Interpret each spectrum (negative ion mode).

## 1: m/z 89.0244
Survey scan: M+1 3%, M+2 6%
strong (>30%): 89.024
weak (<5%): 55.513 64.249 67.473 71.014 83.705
The ion is C3H5O3-. A better scan would help confirm this. Retention 7.2 min. Energy setting: 57.

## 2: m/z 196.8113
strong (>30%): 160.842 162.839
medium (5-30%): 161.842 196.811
Likely inorganic or metal-containing ion. Retention 7.1 min. Energy setting: 57.

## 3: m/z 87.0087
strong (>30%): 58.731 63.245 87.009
Ion formula probably C3H3O3-. A better scan would help confirm this. Retention 7.1 min. Energy setting: 57.

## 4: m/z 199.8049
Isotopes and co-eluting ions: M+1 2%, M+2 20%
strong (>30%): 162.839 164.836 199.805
Likely inorganic or metal-containing ion. A better scan would help confirm this. Retention 7.1 min. Energy setting: 57.

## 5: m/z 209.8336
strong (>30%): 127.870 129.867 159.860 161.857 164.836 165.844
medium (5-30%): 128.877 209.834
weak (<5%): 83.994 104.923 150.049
Likely inorganic or metal-containing ion. Retention 7.1 min. Energy setting: 57.

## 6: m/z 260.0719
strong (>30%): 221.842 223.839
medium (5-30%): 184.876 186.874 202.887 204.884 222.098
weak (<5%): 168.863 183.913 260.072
Likely inorganic or metal-containing ion. The spectrum may be mixed. Retention 7.3 min. Energy setting: 57.

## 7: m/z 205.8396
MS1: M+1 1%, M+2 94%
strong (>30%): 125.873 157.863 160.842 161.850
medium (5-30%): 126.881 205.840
Likely inorganic or metal-containing ion. Retention 7.1 min. Energy setting: 57.

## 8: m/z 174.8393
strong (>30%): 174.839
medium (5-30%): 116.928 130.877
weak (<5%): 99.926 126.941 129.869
Likely inorganic or metal-containing ion. Retention 7.1 min. Energy setting: 57.

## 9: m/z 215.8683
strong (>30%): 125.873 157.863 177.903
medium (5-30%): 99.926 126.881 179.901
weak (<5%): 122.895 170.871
Likely inorganic or metal-containing ion. Retention 7.2 min. Energy setting: 57.

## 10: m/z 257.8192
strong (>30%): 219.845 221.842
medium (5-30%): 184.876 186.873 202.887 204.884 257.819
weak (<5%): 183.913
Likely inorganic or metal-containing ion. Retention 7.3 min. Energy setting: 57.

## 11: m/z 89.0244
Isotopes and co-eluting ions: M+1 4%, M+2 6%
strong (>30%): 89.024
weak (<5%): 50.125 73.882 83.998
The ion is C3H5O3-. A better scan would help confirm this. Retention 7.1 min. Energy setting: 57.

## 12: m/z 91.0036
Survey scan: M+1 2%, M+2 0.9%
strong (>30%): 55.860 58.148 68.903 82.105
Ion formula probably C2H3O4-. A better scan would help confirm this. Some main peaks are unassigned, so the spectrum may be mixed. Retention 7.2 min. Energy setting: 57.

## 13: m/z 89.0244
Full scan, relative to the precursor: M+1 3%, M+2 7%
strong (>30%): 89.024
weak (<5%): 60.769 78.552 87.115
Ion formula probably C3H5O3-. A better scan would help confirm this. Retention 7.1 min. Energy setting: 57.

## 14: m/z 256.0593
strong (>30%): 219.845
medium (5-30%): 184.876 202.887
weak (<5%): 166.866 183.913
Likely inorganic or metal-containing ion. The spectrum may be mixed. Retention 7.3 min. Energy setting: 57.

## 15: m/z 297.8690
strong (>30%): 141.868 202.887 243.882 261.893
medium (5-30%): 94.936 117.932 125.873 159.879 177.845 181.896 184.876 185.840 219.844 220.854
Likely inorganic or metal-containing ion. Retention 7.1 min. Energy setting: 57.

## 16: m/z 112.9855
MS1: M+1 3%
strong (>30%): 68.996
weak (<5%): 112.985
Ion C2F3O2-, likely [M-H]- of C2HF3O2; structure open. A better scan would help confirm this. Retention 7.2 min. Energy setting: 57.
Chance of each structure for C2HF3O2 [M-H]-: Trifluoroacetic acid, O=C(O)C(F)(F)F 0.49; 2,2-difluoro-2-hydroxyacetyl fluoride, O=C(F)C(O)(F)F 0.09; difluoromethyl carbonofluoridate, O=C(F)OC(F)F 0.03; not listed 0.39
Peak assignments: 68.996 CF3- (loss of CO2); 112.985 precursor

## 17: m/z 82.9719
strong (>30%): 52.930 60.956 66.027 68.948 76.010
Likely inorganic or metal-containing ion. Retention 7.2 min. Energy setting: 57.

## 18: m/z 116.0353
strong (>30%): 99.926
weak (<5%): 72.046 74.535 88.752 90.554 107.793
Ion formula probably C4H6NO3-. Some main peaks are unassigned, so the spectrum may be mixed. The spectrum may be mixed. Retention 7.2 min. Energy setting: 57.

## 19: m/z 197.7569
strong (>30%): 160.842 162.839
Likely inorganic or metal-containing ion. The spectrum may be mixed. Retention 7.1 min. Energy setting: 57.

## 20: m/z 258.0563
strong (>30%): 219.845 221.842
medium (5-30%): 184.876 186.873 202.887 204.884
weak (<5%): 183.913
Likely inorganic or metal-containing ion. The spectrum may be mixed. Retention 7.2 min. Energy setting: 57.

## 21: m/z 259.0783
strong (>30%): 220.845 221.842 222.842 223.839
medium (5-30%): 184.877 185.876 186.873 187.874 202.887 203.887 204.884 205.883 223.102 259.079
Likely inorganic or metal-containing ion. Retention 7.3 min. Energy setting: 57.

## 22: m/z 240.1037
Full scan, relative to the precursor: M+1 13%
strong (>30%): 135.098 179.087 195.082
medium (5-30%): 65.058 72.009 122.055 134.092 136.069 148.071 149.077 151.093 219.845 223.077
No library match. No confident formula. Mass differences fit NH3 to 223.077, CH3NO to 195.082. Retention 7.2 min. Energy setting: 57.

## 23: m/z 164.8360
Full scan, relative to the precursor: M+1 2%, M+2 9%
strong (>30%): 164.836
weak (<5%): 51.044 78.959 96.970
Likely inorganic or metal-containing ion. A better scan would help confirm this. Retention 7.2 min. Energy setting: 57.

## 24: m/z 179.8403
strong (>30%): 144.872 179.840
Likely inorganic or metal-containing ion. A better scan would help confirm this. Retention 7.1 min. Energy setting: 57.

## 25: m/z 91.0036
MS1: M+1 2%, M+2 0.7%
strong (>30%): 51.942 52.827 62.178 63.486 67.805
Ion formula probably C2H3O4-. A better scan would help confirm this. Some main peaks are unassigned, so the spectrum may be mixed. Retention 7.1 min. Energy setting: 57.

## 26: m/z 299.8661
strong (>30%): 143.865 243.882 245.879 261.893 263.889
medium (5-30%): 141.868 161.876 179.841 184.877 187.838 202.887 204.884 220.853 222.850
Likely inorganic or metal-containing ion. Retention 7.2 min. Energy setting: 57.

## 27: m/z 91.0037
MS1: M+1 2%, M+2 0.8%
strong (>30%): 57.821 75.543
Ion formula probably C2H3O4-. A better scan would help confirm this. Some main peaks are unassigned, so the spectrum may be mixed. Retention 7.3 min. Energy setting: 57.

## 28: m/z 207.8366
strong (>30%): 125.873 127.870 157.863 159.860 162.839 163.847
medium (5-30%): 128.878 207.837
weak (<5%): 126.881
Likely inorganic or metal-containing ion. Retention 7.1 min. Energy setting: 57.

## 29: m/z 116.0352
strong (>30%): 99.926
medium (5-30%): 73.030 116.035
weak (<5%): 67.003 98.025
Ion C4H6NO3-, likely [M-H]- of C4H7NO3; structure open. The spectrum may be mixed. Retention 7.1 min. Energy setting: 57.

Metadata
Source: Homo sapiens; Rickettsia parkeri
Mass spectrometer: Thermo Q Exactive HF hybrid Orbitrap
Run details: strain: A549; material: A549 cells; treatment: Rickettsia parkeri infection; time: 4 days; genotype: Rickettsia parkeri & human
Data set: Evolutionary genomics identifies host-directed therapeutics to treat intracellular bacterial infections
